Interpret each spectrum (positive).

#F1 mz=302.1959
strong (>30%): 102.0917 [C5H12NO+] 302.1957 [precursor]
medium (5-30%): 81.0704 [C6H9+] 103.0949 123.0443 [C7H7O2+] 123.1169 [C9H15+] 151.0389 [C8H7O3+]
weak (<5%): 84.0813 124.1202 128.1072 [C7H14NO+]
Call: Likely CC1(C)CC(OC(=O)CCC(=O)O)CC(C)(C)N1CCO (C15H27NO5, [M+H]+). (p = 0.71). Elutes at 0.7 min.
Possible structures for C15H27NO5 [M+H]+ (probability): CC1(C)CC(OC(=O)CCC(=O)O)CC(C)(C)N1CCO: 0.71; not listed: 0.29

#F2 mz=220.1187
strong (>30%): 90.0554 [C3H8NO2+] 95.0608 176.1182 185.0807 [C9H13O4+] 202.1071 [C9H16NO4+] 220.1194 [precursor]
medium (5-30%): 86.0968 [C5H12N+] 91.0545 [C7H7+] 94.0656 [C6H8N+] 116.0345 [C4H6NO3+] 124.0757 [C7H10NO+] 132.1019 [C6H14NO2+] 167.0700 [C9H11O3+] 184.0970 [C9H14NO3+]
Call: Tentative composition C9H18NO5+. A better scan would help confirm this. (p = 0.87). Elutes at 0.6 min.
Possible structures for C9H17NO5 [M+H]+ (probability): pantothenic acid, CC(C)(CO)C(O)C(=O)NCCC(=O)O: 0.27; not listed: 0.73

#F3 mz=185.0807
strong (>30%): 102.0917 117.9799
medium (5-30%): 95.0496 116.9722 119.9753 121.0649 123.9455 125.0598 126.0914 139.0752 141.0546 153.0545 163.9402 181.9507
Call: Ion formula C9H13O4+; adduct and structure open. A better scan would help confirm this. Much of the strong signal is not assigned to this ion. Elutes at 0.6 min.

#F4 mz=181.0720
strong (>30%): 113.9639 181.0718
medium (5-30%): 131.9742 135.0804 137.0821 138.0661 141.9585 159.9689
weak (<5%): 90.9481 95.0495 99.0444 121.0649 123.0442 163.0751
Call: Tentative composition C7H9N4O2+. Elutes at 0.7 min.

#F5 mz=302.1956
strong (>30%): 102.0917 [C5H12NO+] 302.1956 [precursor]
medium (5-30%): 103.0949 123.1169 [C9H15+] 151.0388 [C8H7O3+]
weak (<5%): 81.0704 [C6H9+] 84.0813 128.1070
Call: [M+H]+ of C15H27NO5; best candidate, uncertain: CC1(C)CC(OC(=O)CCC(=O)O)CC(C)(C)N1CCO. (p = 0.66). Elutes at 0.8 min.
Possible structures for C15H27NO5 [M+H]+ (probability): CC1(C)CC(OC(=O)CCC(=O)O)CC(C)(C)N1CCO: 0.66; CC1(C)CC(O)CC(C)(C)N1CCOC(=O)CCC(=O)O: 0.05; CCON1C(C)(C)CC(OC(=O)CCC(=O)O)CC1(C)C: 0.04; CC(O)N1C(C)(C)CC(OC(=O)CCC(=O)O)CC1(C)C: 0.03; not listed: 0.22

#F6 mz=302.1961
strong (>30%): 102.0917 [C5H12NO+] 302.1958 [precursor]
medium (5-30%): 103.0949 123.0443 [C7H7O2+] 123.1169 [C9H15+] 145.0492 [C6H9O4+] 151.0389 [C8H7O3+] 162.0761 [C6H12NO4+] 200.1278 [C10H18NO3+] 202.1072 [C9H16NO4+] 203.0521
weak (<5%): 81.0705 [C6H9+] 84.0811 [C5H10N+] 128.1073 [C7H14NO+]
Call: Tentative composition C15H28NO5+. (p = 0.66). Elutes at 0.6 min.
Possible structures for C15H27NO5 [M+H]+ (probability): CC1(C)CC(O)CC(C)(C)N1CCOC(=O)CCC(=O)O: 0.41; CC1(C)CC(OC(=O)CCC(=O)O)CC(C)(C)N1CCO: 0.08; not listed: 0.51

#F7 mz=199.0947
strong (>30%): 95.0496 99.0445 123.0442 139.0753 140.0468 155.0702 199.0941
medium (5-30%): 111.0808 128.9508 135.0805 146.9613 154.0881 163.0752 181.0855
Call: Precursor loses H2O to 181.0855. By mass alone: 135.0805 C9H11O+, 123.0442 C7H7O2+. Elutes at 0.7 min.

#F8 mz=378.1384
strong (>30%): 140.0467 [C7H8O3+•] 155.0702 [C8H11O3+] 199.0600 [C9H11O5+]
medium (5-30%): 85.0298 123.0457 152.1091 181.0513 200.0669 249.1597
weak (<5%): 85.0248 137.0609 141.0516 145.0508 156.0752
Call: [M+NH4]+ of C15H20O10; probably Glucosyringic acid, COc1cc(C(=O)O)cc(OC)c1OC1OC(CO)C(O)C(O)C1O or a near isomer. Likely class: Tannins. A better scan would help confirm this. (p = 0.78). Elutes at 0.9 min.
Possible structures for C15H20O10 [M+NH4]+ (probability): Glucosyringic acid, COc1cc(C(=O)O)cc(OC)c1OC1OC(CO)C(O)C(O)C1O: 0.28; Benzoic acid + 1O, 2MeO, O-Hex, COc1cc(C(=O)OC2OC(CO)C(O)C(O)C2O)cc(OC)c1O: 0.14; not listed: 0.58

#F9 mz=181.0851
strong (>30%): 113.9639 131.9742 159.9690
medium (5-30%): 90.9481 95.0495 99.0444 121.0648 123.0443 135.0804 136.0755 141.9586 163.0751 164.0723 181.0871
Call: Tentative composition C10H13O3+. Much of the strong signal is not assigned to this ion. Elutes at 0.8 min.

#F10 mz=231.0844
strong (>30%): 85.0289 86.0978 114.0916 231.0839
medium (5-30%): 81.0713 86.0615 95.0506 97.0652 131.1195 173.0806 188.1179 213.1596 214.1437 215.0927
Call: Not annotated. Elutes at 0.8 min.

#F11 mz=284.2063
strong (>30%): 89.0602 [C4H9O2+] 133.0859 239.1487 [C10H23O6+]
medium (5-30%): 177.1120 240.1520
weak (<5%): 134.0893 151.0964 [C6H15O4+] 195.1226 [C8H19O5+]
Call: [M+NH4]+ of C12H26O6; best candidate, uncertain: 3,6,9,12,15-Pentaoxaheptadecan-1-ol, CCOCCOCCOCCOCCOCCO. Likely class: Organooxygen compounds. (p = 0.55). Elutes at 0.9 min.
Possible structures for C12H26O6 [M+NH4]+ (probability): 3,6,9,12,15-Pentaoxaheptadecan-1-ol, CCOCCOCCOCCOCCOCCO: 0.55; not listed: 0.45

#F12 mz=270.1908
strong (>30%): 87.0446 [C4H7O2+] 103.0394 [C4H7O3+] 175.0965 [C8H15O4+]
medium (5-30%): 89.0602 [C4H9O2+] 90.0555 131.0702 [C6H11O3+] 133.0861 193.1071 [C8H17O5+] 207.1256 229.0161 231.0315 235.1176 247.0268 253.1315
Call: C11H28NO6+; most likely C11H24O6 as [M+NH4]+. No structure assigned. A better scan would help confirm this. (p = 0.74). Elutes at 0.7 min.

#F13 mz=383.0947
strong (>30%): 383.0944 [precursor]
medium (5-30%): 185.0420 [C6H10NaO5+] 221.0415 [C9H10NaO5+]
weak (<5%): 84.0821 85.0295 140.0686 153.1181 186.0476 249.1592 252.0751 305.1610 367.2056
Call: [M+Na]+ of C15H20O10; probably Benzoic acid + 1O, 2MeO, O-Hex, COc1cc(C(=O)OC2OC(CO)C(O)C(O)C2O)cc(OC)c1O or a near isomer. (p = 0.78). Elutes at 0.9 min.
Possible structures for C15H20O10 [M+Na]+ (probability): Benzoic acid + 1O, 2MeO, O-Hex, COc1cc(C(=O)OC2OC(CO)C(O)C(O)C2O)cc(OC)c1O: 0.13; Glucosyringic acid, COc1cc(C(=O)O)cc(OC)c1OC1OC(CO)C(O)C(O)C1O: 0.04; not listed: 0.83

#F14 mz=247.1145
strong (>30%): 215.0889 [C8H16NaO5+] 247.1147 [precursor]
medium (5-30%): 216.0924
weak (<5%): 86.0970 124.0871 178.9999 201.1244 202.1437 224.9274
Call: Tentative composition C9H20NaO6+. A better scan would help confirm this. (p = 0.76). Elutes at 0.7 min.

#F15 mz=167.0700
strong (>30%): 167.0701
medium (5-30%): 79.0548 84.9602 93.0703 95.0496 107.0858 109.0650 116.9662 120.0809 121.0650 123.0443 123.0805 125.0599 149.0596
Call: Precursor loses C2H2O to 125.0599, CO2 to 123.0805, CH2O2 to 121.0650, C2H2O3 to 93.0703. By mass alone: 125.0599 C7H9O2+, 123.0805 C8H11O+, 123.0443 C7H7O2+, 121.0650 C8H9O+, 109.0650 C7H9O+, 107.0858 C8H11+, 95.0496 C6H7O+, 93.0703 C7H9+, 79.0548 C6H7+. Elutes at 0.8 min.

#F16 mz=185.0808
strong (>30%): 81.0704 [C6H9+] 97.0651 [C6H9O+] 98.0604 109.0651 [C7H9O+] 114.0917 117.9799 121.0650 [C8H9O+] 125.0598 [C7H9O2+] 139.0753 [C8H11O2+] 141.0909 [C8H13O2+] 149.0596 [C9H9O2+] 163.9401 167.0701 [C9H11O3+] 181.9507
Call: C9H13O4+; most likely C9H12O4 as [M+H]+. No structure assigned. (p = 0.77). Elutes at 0.8 min.

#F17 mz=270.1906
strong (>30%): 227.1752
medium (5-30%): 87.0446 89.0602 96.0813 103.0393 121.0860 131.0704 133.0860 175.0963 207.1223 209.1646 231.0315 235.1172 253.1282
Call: Tentative composition C11H28NO6+. Much of the strong signal is not assigned to this ion. Elutes at 0.8 min.

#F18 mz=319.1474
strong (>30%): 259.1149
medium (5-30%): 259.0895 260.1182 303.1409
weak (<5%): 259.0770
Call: Candidate ion formulas, none certain: C17H23N2O2S+ 0.23. Elutes at 0.8 min.

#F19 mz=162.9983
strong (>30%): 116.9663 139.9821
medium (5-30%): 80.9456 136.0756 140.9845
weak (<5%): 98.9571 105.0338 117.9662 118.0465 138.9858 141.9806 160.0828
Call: Reads as inorganic or metal-containing ion. (p = 0.80). Elutes at 0.9 min.

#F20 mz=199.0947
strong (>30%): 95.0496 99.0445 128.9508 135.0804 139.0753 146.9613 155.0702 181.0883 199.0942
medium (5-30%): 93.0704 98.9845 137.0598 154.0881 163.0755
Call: By mass alone: 135.0804 C9H11O+. Elutes at 0.6 min.

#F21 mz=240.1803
strong (>30%): 89.0602 [C4H9O2+] 195.1226 [C8H19O5+]
medium (5-30%): 133.0859 177.1119 [C8H17O4+] 196.1259
weak (<5%): 107.0705 [C4H11O3+ (*OCCOCCO)] 151.0964 [C6H15O4+ (*OCCOCCOCCO)]
Call: Likely 3,6,9,12-Tetraoxatetradecan-1-ol, CCOCCOCCOCCOCCO (C10H22O5, [M+NH4]+). Likely class: Organooxygen compounds. (p = 0.73). Elutes at 0.6 min.
Possible structures for C10H22O5 [M+NH4]+ (probability): 3,6,9,12-Tetraoxatetradecan-1-ol, CCOCCOCCOCCOCCO: 0.73; not listed: 0.27

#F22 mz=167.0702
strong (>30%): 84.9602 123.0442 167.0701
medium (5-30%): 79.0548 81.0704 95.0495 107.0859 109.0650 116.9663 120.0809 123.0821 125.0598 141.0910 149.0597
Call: Precursor loses H2O to 149.0597, C2H2O to 125.0598, C3H2O3 to 81.0704. By mass alone: 125.0598 C7H9O2+, 123.0442 C7H7O2+, 109.0650 C7H9O+, 107.0859 C8H11+, 95.0495 C6H7O+, 81.0704 C6H9+, 79.0548 C6H7+. Elutes at 0.9 min.

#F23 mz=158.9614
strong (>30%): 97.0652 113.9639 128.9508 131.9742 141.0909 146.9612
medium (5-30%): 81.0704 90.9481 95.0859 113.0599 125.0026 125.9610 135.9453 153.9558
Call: Reads as inorganic or metal-containing ion. (p = 0.80). Elutes at 0.7 min.

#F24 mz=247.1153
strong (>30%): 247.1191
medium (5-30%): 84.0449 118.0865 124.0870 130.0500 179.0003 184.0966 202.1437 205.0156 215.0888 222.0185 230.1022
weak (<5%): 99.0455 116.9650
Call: Precursor loses CH4O to 215.0888. By mass alone: 124.0870 C6H10N3+, 118.0865 C5H12NO2+, 84.0449 C4H6NO+. Elutes at 0.6 min.

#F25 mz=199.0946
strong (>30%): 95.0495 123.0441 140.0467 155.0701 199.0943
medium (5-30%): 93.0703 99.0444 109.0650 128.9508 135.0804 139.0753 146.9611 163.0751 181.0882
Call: By mass alone: 135.0804 C9H11O+, 123.0441 C7H7O2+. Elutes at 0.8 min.

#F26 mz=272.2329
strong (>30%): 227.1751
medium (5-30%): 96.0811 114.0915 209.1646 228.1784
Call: Candidate ion formulas, none certain: C14H30N3O2+ 0.72. Top candidate: [M+H]+ of C14H29N3O2. Assuming C14H30N3O2+: fragments: 227.1751 C12H23N2O2+, 209.1646 C12H21N2O+, 114.0915 C6H12NO+, 96.0811 C6H10N+. Precursor loses C2H7N to 227.1751. Elutes at 0.9 min.

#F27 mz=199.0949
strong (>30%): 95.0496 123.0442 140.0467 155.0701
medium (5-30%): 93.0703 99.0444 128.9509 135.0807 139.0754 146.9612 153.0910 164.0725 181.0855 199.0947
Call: Precursor loses H2O to 181.0855. By mass alone: 135.0807 C9H11O+, 123.0442 C7H7O2+, 99.0444 C5H7O2+, 93.0703 C7H9+. Elutes at 0.9 min.

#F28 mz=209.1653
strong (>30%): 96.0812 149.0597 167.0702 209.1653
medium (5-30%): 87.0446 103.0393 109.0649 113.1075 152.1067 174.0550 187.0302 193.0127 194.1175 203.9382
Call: Tentative composition C12H21N2O+. A better scan would help confirm this. Much of the strong signal is not assigned to this ion. Elutes at 0.8 min.

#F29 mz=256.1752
strong (>30%): 89.0602 [C4H9O2+ (*CCOCCO)] 133.0859 239.1487 [C10H23O6+]
medium (5-30%): 90.0635 114.0915 134.0891 140.0681 151.0964 [C6H15O4+ (*OCCOCCOCCO)] 177.1118 [C8H17O4+ (*CCOCCOCCOCCO)] 195.1227 [C8H19O5+ (*OCCOCCOCCOCCO)] 240.1516
weak (<5%): 107.0704 241.1544
Call: Likely pentaethylene glycol, OCCOCCOCCOCCOCCO (C10H22O6, [M+NH4]+). Likely class: Organooxygen compounds. (p = 0.90). Elutes at 0.7 min.
Possible structures for C10H22O6 [M+NH4]+ (probability): pentaethylene glycol, OCCOCCOCCOCCOCCO: 0.90; not listed: 0.10

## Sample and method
Listed for the study as a whole: Homo sapiens, environmental samples
Acquired on: Orbitrap (Q-Exactive)
Preparation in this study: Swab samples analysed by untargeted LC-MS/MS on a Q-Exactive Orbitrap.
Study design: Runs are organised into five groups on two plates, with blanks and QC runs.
Run details: material: swab
